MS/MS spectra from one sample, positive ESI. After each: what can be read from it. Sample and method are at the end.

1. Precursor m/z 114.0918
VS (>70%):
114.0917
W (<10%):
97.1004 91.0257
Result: The ion is C6H12NO+. This scan alone may not settle the call. tR 1.9 min.

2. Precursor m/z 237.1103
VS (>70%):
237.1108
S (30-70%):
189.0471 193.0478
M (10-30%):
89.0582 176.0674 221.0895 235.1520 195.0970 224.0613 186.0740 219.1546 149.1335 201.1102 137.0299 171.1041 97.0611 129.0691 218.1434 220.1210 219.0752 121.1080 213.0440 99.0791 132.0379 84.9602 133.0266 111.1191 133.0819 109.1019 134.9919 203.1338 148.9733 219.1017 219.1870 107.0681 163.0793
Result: Ion formula probably C11H18NaO4+. Another ion of the same compound would help confirm this. Much of the strong signal is not assigned to this ion. tR 2.0 min.

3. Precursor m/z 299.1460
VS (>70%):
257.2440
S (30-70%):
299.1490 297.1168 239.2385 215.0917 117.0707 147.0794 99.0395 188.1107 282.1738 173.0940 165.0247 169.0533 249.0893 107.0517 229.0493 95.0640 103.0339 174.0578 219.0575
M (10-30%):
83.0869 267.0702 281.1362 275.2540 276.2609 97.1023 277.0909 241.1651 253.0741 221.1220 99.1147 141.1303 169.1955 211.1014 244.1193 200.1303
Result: Mass differences fit H2O to 281.1362. Small ions: 117.0707 C9H9+. tR 2.0 min.

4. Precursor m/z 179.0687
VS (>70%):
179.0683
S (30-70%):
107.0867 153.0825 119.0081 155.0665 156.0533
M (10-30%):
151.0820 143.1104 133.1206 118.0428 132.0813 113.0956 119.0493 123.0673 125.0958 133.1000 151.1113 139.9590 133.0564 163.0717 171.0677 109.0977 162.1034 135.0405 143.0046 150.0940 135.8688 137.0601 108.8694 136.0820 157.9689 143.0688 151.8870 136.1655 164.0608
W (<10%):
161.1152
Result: Ion formula probably C8H12NaO3+. Another ion of the same compound would help confirm this. Much of the strong signal is not assigned to this ion. tR 2.0 min.

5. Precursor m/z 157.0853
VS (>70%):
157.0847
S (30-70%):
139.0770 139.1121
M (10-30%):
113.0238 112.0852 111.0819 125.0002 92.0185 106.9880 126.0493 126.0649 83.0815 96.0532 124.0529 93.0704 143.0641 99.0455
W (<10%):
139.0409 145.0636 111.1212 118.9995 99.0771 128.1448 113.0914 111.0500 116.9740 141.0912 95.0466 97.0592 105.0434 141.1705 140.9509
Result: Ion formula probably C8H13O3+. tR 2.1 min.

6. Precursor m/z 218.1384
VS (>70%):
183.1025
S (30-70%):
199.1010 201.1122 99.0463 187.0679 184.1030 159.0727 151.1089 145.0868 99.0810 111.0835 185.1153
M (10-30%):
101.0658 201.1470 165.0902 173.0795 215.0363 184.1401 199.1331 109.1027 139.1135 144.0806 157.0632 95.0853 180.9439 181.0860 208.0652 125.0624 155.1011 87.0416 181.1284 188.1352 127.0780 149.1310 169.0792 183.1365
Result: The ion is C10H20NO4+. Much of the strong signal is not assigned to this ion. tR 2.0 min.

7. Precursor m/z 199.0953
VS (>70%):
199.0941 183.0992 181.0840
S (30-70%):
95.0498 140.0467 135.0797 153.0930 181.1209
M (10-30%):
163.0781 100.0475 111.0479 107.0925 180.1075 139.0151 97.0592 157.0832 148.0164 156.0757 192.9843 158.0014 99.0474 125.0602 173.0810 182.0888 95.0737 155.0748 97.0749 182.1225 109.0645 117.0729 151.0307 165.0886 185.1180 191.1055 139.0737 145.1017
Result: Mass differences fit H2O to 181.0840, C2H4O2 to 139.0737, CH2O2 + H2O to 135.0797. Small ions: 145.1017 C11H13+, 125.0602 C7H9O2+, 95.0498 C6H7O+. tR 2.1 min.

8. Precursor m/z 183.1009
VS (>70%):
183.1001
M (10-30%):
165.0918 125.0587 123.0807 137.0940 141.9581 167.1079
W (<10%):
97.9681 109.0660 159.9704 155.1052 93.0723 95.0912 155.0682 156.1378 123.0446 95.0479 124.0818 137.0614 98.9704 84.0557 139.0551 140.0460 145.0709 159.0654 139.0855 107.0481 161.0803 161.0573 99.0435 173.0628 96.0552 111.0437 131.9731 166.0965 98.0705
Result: The ion is C10H15O3+. This scan alone may not settle the call. tR 2.0 min.

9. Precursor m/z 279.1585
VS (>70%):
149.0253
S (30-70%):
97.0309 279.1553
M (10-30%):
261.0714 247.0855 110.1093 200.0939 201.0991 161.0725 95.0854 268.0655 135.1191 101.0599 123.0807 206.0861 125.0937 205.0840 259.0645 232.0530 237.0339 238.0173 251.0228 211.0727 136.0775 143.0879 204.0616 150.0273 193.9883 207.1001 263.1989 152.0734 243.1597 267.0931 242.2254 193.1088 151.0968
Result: The ion is C16H23O4+. This scan alone may not settle the call. Much of the strong signal is not assigned to this ion. tR 2.0 min.

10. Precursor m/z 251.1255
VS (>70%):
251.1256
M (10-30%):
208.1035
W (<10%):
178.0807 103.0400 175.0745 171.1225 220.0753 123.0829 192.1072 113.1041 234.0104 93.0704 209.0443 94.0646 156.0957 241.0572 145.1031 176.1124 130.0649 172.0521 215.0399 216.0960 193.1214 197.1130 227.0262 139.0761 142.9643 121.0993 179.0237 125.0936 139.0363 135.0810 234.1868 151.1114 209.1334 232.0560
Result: Ion formula probably C12H20NaO4+. This scan alone may not settle the call. tR 2.1 min.

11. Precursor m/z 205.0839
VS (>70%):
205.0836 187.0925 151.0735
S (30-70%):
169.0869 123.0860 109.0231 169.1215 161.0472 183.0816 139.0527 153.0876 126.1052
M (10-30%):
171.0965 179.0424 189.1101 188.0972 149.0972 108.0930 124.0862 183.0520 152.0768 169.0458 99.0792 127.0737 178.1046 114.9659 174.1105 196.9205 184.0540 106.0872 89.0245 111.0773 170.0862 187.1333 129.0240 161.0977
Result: Ion formula probably C10H14NaO3+. Much of the strong signal is not assigned to this ion. tR 2.2 min.

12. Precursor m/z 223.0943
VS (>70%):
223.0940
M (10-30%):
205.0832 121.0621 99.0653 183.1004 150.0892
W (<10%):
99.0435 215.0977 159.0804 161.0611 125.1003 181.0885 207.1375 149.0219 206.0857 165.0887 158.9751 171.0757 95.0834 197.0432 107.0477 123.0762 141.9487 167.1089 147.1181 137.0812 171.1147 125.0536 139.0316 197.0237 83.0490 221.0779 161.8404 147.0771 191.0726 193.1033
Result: Ion formula probably C10H16NaO4+. tR 2.0 min.

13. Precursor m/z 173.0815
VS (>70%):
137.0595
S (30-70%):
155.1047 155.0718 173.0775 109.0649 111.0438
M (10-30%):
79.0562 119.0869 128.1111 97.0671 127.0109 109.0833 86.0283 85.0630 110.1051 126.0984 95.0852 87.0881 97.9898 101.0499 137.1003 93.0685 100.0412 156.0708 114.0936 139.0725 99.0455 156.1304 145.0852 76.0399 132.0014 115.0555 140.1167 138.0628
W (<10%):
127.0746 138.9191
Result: Ion C8H13O4+, likely [M+H]+ of C8H12O4; structure open. Much of the strong signal is not assigned to this ion. tR 2.1 min.

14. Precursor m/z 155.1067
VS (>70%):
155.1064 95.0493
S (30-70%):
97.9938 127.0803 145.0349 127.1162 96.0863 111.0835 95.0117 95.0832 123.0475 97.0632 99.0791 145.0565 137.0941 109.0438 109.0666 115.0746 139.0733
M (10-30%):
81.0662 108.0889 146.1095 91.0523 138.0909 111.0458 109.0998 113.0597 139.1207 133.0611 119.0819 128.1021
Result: The ion is C9H15O2+. Much of the strong signal is not assigned to this ion. tR 1.9 min.

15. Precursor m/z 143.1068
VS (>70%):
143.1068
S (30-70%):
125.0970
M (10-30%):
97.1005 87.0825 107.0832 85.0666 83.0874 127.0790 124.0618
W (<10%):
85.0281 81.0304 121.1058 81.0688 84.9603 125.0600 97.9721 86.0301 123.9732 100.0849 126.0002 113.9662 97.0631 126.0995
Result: The ion is C8H15O2+. tR 2.1 min.

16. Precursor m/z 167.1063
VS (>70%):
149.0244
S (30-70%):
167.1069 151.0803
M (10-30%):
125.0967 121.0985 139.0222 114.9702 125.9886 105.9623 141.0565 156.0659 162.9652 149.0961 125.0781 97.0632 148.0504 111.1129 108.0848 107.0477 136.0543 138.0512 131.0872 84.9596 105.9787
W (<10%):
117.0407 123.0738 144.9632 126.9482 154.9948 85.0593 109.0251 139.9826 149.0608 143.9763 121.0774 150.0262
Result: Ion formula probably C10H15O2+. Much of the strong signal is not assigned to this ion. tR 2.2 min.

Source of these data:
Listed for the study as a whole: Homo sapiens, environmental samples
Mass spectrometer: maXis
Study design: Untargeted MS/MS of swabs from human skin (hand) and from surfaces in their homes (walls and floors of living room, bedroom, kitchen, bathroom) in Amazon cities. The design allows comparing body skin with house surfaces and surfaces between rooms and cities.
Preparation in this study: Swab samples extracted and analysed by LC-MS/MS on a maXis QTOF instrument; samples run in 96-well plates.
Sample: material: house wall surface
Title: Amazon skin and environmental samples
MassIVE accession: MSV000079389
